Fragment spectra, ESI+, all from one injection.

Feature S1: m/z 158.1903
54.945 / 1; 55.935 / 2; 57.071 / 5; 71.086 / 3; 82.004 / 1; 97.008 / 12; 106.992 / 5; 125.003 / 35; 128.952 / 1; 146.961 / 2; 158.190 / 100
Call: Best ion formula, uncertain: C10H24N+. The call may need more than this one scan. RT 15.3 min.

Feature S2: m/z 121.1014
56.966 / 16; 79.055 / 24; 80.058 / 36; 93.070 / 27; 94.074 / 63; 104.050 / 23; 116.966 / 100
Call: Best ion formula, uncertain: C9H13+. Some main peaks are unassigned, so the spectrum may be mixed. RT 13.9 min.

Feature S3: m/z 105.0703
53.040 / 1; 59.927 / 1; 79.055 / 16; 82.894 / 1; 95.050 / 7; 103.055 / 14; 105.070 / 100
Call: Composition C8H9+; not identified further. RT 16.6 min.

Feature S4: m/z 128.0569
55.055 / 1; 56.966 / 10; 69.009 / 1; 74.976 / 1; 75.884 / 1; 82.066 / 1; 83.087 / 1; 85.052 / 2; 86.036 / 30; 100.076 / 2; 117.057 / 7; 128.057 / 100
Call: Likely Ammeline, Nc1nc(N)nc(O)n1 (C3H5N5O, [M+H]+). This scan alone may not settle the call. RT 13.7 min.
Ranked candidates for C3H5N5O [M+H]+: 0.72 Ammeline, Nc1nc(N)nc(O)n1 | 0.28 something else

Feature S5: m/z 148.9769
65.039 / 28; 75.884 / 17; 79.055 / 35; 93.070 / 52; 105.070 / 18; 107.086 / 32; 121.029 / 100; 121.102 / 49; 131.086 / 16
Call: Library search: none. Formula: undetermined. RT 15.9 min.

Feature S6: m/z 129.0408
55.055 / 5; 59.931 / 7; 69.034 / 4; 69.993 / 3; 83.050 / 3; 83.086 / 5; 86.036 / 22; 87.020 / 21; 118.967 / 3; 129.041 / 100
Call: [M+H]+ of C3H4N4O2; a weak lead is Terbuthylazine-TP MT24 (LM1), Nc1nc(O)nc(O)n1 or something close to it. Likely class: Triazines. RT 13.3 min.
Fragment ions: 129.041 = C3H5N4O2+ (precursor) | 87.020 = C2H3N2O2+ (loss of CH2N2) | 69.993 = C2NO2+ (loss of CH5N3)
Ranked candidates for C3H4N4O2 [M+H]+: 0.37 Terbuthylazine-TP MT24 (LM1), Nc1nc(O)nc(O)n1 | 0.03 N=c1nc(O)ncn1O (in silico) | 0.60 something else

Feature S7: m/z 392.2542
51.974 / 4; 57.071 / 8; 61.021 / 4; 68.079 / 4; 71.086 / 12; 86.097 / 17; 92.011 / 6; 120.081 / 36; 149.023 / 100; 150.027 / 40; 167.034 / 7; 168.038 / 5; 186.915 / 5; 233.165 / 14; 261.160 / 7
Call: Best ion formula, uncertain: C21H34N3O4+. The call may need more than this one scan. RT 14.4 min.
Fragment ions: 167.034 = C8H7O4+ | 149.023 = C8H5O3+ | 120.081 = C8H10N+ | 86.097 = C5H12N+ | 71.086 = C5H11+ | 57.071 = C4H9+
Ranked candidates for C21H33N3O4 [M+H]+: 0.11 CC(C)(C)C(=O)Nc1cc(NC(=O)C(C)(C)C)c(O)c(NC(=O)C(C)(C)C)c1 (in silico) | 0.89 something else

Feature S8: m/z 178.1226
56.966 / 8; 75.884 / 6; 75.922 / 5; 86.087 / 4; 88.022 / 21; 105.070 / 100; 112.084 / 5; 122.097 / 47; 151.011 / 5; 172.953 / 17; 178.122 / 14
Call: [M+H]+ of C11H15NO; best candidate, uncertain: N-Phenethylpropionamide, CCC(=O)NCCc1ccccc1. Likely class: Benzene and substituted derivatives. RT 15.9 min.
Fragment ions: 178.122 = C11H16NO+ (precursor) | 122.097 = C8H12N+ (loss of C3H4O) | 105.070 = C8H9+ (loss of C3H7NO)
Ranked candidates for C11H15NO [M+H]+: 0.55 N-Phenethylpropionamide, CCC(=O)NCCc1ccccc1 | 0.45 something else

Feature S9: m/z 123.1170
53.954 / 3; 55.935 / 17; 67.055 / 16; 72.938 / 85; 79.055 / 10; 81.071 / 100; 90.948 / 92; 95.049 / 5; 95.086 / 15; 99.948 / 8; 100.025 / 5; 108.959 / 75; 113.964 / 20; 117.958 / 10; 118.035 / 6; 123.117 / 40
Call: Best ion formula, uncertain: C9H15+. The call may need more than this one scan. RT 16.6 min.

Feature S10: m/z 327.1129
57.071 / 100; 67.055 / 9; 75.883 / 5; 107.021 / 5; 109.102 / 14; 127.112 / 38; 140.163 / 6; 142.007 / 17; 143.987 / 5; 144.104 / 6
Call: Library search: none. Formula: undetermined. Low-mass fragments fit 127.112 C8H15O+, 109.102 C8H13+, 67.055 C5H7+. RT 15.8 min.

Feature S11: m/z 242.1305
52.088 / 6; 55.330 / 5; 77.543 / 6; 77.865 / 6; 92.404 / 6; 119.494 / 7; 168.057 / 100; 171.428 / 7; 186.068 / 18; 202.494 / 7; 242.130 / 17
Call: Likely threo-Dihydrobupropion, CC(NC(C)(C)C)C(O)c1cccc(Cl)c1 (C13H20ClNO, [M+H]+). Likely class: Benzene and substituted derivatives. RT 13.6 min.
Fragment ions: 242.130 = C13H21ClNO+ (precursor) | 186.068 = C9H13ClNO+ (piece *NC(C)C(O)c1cccc(Cl)c1) | 168.057 = C9H11ClN+ (loss of C4H10O)
Ranked candidates for C13H20ClNO [M+H]+: 0.78 threo-Dihydrobupropion, CC(NC(C)(C)C)C(O)c1cccc(Cl)c1 | 0.22 something else

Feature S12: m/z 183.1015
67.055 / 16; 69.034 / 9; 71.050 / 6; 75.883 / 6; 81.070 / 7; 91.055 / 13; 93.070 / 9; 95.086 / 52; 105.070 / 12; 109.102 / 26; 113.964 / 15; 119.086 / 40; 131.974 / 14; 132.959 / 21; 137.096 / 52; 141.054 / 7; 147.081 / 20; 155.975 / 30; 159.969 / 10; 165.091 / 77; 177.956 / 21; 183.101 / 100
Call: Likely formula C10H14O3 ([M+H]+, ion C10H15O3+). RT 15.0 min.
Fragment ions: 183.101 = C10H15O3+ (precursor) | 165.091 = C10H13O2+ (loss of H2O) | 147.081 = C10H11O+ (loss of 2 H2O) | 141.054 = C7H9O3+ (loss of C3H6) | 137.096 = C9H13O+ (loss of CH2O2) | 119.086 = C9H11+ (loss of CH2O2 + H2O) | 109.102 = C8H13+ (loss of C2H2O3) | 105.070 = C8H9+ (loss of C2H6O3) | 95.086 = C7H11+ (loss of C3H4O3) | 93.070 = C7H9+ (loss of C3H6O3) | 91.055 = C7H7+ (loss of C3H8O3) | 81.070 = C6H9+ | 71.050 = C4H7O+ | 69.034 = C4H5O+ | 67.055 = C5H7+

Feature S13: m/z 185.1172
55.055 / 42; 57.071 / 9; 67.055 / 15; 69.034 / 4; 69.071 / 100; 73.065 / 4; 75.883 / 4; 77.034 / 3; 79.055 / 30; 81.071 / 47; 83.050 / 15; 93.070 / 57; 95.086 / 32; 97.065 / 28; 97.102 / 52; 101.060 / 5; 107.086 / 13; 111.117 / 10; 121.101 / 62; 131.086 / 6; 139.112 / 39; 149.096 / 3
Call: Likely formula C10H16O3 ([M+H]+, ion C10H17O3+). RT 15.9 min.
Fragment ions: 139.112 = C9H15O+ (loss of CH2O2) | 131.086 = C10H11+ (loss of 3 H2O) | 121.101 = C9H13+ (loss of CH2O2 + H2O) | 111.117 = C8H15+ (loss of C2H2O3) | 107.086 = C8H11+ (loss of C2H6O3) | 101.060 = C5H9O2+ (loss of C5H8O) | 97.102 = C7H13+ (loss of C3H4O3) | 97.065 = C6H9O+ (loss of C4H8O2) | 95.086 = C7H11+ (loss of C3H6O3) | 93.070 = C7H9+ (loss of C3H8O3) | 83.050 = C5H7O+ | 81.071 = C6H9+ | 79.055 = C6H7+ | 69.071 = C5H9+ | 69.034 = C4H5O+ | 67.055 = C5H7+ | 57.071 = C4H9+ | 55.055 = C4H7+
Ranked candidates: 0.18 Sebacic acid, O=C(O)CCCCCCCCC(=O)O as [M+H-H2O]+ | 0.03 oxacycloundecane-2,11-dione, O=C1CCCCCCCCC(=O)O1 as [M+H]+ | 0.79 something else

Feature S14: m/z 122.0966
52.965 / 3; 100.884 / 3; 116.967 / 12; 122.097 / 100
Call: Likely inorganic or metal-containing ion. This scan alone may not settle the call. RT 17.0 min.

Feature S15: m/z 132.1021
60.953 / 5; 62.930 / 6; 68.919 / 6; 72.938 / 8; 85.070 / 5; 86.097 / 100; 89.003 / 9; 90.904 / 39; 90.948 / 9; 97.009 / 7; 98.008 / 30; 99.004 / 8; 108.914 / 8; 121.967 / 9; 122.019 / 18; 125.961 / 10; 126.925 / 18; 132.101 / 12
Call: [M+H]+ of C6H13NO2; a weak lead is Leucine, CC(C)CC(N)C(=O)O or something close to it. RT 14.2 min.

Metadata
Instrument: Q Exactive
Study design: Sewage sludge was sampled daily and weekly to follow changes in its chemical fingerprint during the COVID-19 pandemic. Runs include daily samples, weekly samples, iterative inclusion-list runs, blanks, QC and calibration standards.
Method: iterative inclusion list acquisition
Material: sewage sludge
Project: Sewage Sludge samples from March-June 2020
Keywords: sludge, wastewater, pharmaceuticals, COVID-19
